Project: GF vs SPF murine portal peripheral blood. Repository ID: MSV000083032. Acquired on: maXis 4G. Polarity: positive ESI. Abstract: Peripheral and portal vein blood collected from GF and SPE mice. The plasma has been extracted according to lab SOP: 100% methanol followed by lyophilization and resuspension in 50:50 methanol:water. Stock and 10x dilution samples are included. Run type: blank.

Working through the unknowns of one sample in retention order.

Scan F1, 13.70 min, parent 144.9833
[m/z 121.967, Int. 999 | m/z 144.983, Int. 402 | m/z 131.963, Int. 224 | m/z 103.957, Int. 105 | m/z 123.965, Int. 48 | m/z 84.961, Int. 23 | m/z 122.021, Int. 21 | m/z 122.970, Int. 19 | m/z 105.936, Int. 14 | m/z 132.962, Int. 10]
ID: Reads as inorganic or metal-containing ion. This scan alone may not settle the call.

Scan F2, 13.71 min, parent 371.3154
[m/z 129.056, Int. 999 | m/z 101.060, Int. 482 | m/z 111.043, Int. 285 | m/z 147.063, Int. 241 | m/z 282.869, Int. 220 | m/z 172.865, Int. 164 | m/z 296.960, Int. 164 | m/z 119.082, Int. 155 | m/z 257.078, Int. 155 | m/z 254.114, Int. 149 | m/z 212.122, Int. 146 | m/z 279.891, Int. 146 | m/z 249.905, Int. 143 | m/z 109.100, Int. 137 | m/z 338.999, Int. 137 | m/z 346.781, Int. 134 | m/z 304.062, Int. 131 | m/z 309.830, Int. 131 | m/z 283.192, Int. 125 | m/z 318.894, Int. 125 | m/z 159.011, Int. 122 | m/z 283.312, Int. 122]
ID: The ion is C22H43O4+. Much of the strong signal is not assigned to this ion.

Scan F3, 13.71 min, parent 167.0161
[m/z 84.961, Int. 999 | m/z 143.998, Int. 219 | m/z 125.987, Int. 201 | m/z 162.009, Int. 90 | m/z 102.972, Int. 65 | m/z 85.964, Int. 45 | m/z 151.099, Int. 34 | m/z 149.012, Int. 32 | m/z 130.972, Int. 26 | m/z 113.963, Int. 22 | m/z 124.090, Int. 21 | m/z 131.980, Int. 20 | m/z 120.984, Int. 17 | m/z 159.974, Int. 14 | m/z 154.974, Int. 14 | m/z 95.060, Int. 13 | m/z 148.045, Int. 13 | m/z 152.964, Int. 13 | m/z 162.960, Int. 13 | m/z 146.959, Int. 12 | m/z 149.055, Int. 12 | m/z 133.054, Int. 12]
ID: Likely manganese adduct ion: MnC6H10NO+.

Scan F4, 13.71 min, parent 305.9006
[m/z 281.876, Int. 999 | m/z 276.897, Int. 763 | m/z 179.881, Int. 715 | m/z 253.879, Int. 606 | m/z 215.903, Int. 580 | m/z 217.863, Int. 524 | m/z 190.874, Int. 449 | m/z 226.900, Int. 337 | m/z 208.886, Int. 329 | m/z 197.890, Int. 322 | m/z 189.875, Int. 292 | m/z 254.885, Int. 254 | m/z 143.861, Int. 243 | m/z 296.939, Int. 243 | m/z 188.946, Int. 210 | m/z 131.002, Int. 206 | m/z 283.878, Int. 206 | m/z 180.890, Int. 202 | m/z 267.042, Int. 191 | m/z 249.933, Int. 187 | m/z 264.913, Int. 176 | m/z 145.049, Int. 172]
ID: Reads as inorganic or metal-containing ion.

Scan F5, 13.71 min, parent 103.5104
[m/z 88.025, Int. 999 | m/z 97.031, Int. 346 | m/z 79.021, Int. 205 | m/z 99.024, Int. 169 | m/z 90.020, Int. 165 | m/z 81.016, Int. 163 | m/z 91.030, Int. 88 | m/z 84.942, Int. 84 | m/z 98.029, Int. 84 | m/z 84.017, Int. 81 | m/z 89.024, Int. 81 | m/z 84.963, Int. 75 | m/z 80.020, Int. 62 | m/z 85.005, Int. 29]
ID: No confident formula. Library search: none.

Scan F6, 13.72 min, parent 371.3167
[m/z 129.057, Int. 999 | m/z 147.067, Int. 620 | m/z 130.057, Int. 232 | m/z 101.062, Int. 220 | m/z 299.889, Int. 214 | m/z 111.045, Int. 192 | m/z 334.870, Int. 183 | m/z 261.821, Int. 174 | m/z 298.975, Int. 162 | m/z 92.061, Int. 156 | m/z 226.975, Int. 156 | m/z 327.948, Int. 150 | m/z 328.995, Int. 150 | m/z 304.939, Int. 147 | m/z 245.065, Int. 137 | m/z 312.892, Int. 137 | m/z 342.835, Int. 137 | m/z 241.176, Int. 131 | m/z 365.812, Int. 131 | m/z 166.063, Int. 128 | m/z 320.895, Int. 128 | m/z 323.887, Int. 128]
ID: The ion is C22H43O4+. This scan alone may not settle the call. Much of the strong signal is not assigned to this ion.

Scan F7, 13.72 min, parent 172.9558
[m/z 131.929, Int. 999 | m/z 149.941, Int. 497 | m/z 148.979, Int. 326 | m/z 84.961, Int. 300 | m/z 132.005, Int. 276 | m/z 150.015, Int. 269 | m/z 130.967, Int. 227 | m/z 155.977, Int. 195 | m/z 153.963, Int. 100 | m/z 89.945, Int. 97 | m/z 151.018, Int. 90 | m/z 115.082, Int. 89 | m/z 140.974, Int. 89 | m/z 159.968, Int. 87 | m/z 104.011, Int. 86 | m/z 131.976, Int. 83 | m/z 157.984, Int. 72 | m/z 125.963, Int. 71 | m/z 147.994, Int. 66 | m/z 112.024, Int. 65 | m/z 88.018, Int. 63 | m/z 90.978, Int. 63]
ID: Reads as inorganic or metal-containing ion.

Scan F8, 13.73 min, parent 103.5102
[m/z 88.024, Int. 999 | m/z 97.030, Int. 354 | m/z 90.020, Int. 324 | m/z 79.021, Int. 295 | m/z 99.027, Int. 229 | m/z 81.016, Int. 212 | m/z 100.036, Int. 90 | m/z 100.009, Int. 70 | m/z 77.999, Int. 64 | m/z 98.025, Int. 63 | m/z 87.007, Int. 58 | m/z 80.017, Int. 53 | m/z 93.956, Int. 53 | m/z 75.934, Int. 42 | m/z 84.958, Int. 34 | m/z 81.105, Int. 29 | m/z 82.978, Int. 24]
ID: No confident formula. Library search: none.

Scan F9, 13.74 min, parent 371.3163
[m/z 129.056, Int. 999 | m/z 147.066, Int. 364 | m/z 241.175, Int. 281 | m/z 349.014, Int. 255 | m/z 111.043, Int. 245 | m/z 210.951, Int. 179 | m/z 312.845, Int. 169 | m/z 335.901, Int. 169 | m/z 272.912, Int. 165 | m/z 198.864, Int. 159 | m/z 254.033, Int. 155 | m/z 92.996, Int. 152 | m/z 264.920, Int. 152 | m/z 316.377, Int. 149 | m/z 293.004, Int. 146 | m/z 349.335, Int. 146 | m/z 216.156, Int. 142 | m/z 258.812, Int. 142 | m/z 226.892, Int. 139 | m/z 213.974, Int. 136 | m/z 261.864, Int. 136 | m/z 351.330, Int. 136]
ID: Tentative composition C22H43O4+. Much of the strong signal is not assigned to this ion.

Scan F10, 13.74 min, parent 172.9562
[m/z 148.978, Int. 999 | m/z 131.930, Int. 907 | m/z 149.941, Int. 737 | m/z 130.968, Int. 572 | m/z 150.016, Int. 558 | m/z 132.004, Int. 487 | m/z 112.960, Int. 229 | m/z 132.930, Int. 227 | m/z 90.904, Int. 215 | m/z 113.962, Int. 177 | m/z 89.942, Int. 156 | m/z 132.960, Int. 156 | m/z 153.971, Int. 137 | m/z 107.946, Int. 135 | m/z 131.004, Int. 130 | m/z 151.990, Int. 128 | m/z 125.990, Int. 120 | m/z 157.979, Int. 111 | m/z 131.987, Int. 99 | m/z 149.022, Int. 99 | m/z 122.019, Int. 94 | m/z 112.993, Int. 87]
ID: Reads as inorganic or metal-containing ion.

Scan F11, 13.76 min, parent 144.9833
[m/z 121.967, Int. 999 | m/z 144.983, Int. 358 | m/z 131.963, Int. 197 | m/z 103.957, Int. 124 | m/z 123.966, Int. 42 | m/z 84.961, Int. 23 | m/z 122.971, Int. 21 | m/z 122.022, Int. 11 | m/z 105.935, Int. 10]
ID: Likely chromium adduct ion: CrC2H7NO3+. This scan alone may not settle the call.

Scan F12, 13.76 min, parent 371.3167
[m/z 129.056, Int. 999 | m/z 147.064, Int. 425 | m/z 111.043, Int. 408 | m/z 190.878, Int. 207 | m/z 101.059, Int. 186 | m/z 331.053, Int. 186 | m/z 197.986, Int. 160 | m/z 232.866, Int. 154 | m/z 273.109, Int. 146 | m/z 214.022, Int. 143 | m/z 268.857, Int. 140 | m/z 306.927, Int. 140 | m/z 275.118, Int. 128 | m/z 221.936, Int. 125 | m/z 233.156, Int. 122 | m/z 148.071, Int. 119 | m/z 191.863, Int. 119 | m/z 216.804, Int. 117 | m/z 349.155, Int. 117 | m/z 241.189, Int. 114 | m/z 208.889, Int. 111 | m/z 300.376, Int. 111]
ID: Tentative composition C22H43O4+. Much of the strong signal is not assigned to this ion.

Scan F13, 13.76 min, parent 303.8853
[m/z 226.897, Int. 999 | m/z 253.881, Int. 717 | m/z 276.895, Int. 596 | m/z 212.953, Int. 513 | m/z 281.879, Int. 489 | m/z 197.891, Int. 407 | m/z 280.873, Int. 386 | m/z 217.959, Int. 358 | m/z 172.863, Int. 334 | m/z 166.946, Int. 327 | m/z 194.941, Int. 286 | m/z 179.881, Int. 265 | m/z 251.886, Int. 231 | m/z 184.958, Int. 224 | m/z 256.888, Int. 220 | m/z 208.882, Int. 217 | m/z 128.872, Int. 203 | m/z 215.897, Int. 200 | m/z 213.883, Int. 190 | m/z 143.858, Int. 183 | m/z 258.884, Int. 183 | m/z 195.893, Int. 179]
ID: Reads as inorganic or metal-containing ion.

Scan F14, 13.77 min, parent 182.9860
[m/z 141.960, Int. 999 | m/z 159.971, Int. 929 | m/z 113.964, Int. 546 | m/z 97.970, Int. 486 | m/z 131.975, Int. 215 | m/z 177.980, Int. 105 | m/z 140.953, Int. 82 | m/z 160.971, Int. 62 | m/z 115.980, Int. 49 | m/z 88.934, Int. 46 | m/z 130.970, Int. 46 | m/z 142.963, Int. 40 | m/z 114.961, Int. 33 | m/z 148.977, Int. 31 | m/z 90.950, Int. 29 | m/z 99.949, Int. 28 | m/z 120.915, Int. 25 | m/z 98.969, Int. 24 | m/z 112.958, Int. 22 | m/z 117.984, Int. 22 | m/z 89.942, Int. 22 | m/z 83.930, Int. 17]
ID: Reads as inorganic or metal-containing ion.

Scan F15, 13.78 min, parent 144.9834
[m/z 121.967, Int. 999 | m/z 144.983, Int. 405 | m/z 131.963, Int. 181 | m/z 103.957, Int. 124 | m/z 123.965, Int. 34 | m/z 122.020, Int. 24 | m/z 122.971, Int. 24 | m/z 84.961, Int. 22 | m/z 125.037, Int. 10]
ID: Likely chromium adduct ion: CrC2H7NO3+. This scan alone may not settle the call.

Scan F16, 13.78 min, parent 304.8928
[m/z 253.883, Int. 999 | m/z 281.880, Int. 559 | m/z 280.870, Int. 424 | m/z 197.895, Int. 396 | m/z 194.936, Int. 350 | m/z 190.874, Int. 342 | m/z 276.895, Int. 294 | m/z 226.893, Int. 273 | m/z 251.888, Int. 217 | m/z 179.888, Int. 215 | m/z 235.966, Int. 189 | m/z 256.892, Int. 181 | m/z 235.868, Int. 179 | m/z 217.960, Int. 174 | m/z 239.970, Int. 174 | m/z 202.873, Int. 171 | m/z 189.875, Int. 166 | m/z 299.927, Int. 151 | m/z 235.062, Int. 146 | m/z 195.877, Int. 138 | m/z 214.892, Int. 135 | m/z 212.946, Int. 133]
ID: Reads as inorganic or metal-containing ion.

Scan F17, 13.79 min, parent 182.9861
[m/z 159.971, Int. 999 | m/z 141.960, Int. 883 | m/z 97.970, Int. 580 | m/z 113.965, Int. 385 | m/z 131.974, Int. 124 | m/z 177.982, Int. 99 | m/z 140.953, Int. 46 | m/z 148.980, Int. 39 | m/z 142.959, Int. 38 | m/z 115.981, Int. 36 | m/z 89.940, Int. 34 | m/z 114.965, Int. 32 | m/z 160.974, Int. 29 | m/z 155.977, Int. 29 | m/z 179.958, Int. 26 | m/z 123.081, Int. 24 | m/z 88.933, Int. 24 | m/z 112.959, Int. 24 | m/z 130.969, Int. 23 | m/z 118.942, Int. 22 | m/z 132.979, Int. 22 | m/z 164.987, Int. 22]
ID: Reads as inorganic or metal-containing ion.

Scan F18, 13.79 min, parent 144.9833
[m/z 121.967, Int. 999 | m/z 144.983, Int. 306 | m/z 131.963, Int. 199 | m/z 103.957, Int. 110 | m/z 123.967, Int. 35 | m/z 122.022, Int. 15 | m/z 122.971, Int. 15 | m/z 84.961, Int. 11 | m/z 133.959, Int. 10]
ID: Likely chromium adduct ion: CrC2H7NO3+. This scan alone may not settle the call.

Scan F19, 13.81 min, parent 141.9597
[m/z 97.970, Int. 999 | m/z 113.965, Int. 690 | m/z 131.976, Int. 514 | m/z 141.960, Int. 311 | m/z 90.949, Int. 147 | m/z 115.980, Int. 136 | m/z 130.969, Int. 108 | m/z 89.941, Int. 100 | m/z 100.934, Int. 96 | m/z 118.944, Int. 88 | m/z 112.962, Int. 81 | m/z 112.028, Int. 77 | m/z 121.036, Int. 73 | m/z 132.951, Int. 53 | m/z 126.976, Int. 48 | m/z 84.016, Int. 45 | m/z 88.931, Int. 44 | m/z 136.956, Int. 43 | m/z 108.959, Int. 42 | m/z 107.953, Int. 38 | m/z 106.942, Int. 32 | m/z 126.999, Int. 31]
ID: Reads as inorganic or metal-containing ion.

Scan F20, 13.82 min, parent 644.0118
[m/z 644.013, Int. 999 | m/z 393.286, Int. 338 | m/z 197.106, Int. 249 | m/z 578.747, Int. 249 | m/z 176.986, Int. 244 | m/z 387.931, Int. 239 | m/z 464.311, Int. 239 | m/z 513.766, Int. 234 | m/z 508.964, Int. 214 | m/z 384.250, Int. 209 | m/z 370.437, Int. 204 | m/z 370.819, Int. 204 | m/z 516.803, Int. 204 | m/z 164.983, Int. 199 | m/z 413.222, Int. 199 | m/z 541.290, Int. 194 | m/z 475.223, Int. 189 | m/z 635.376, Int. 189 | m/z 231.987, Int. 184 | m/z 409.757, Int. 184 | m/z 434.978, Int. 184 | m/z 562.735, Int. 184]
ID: Reads as inorganic or metal-containing ion.

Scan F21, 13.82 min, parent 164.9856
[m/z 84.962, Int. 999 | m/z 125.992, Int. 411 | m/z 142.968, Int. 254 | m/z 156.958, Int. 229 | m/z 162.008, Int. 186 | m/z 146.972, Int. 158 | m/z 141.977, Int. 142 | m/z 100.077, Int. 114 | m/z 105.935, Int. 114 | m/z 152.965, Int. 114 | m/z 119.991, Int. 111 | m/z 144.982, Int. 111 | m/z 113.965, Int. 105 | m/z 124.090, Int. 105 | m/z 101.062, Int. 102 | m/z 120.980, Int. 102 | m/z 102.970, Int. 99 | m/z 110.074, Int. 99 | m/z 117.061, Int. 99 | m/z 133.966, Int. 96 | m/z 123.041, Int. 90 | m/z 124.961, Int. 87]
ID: Reads as inorganic or metal-containing ion.

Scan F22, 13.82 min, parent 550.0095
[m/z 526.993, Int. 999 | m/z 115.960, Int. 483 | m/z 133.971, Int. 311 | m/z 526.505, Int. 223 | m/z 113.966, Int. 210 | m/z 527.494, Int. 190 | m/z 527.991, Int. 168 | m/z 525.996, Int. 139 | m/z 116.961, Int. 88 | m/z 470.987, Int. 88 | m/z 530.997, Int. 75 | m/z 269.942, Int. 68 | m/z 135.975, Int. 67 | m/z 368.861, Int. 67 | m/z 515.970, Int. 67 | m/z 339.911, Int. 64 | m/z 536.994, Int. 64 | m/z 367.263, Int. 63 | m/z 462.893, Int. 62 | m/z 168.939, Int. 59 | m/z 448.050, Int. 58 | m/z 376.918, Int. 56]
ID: Reads as inorganic or metal-containing ion.
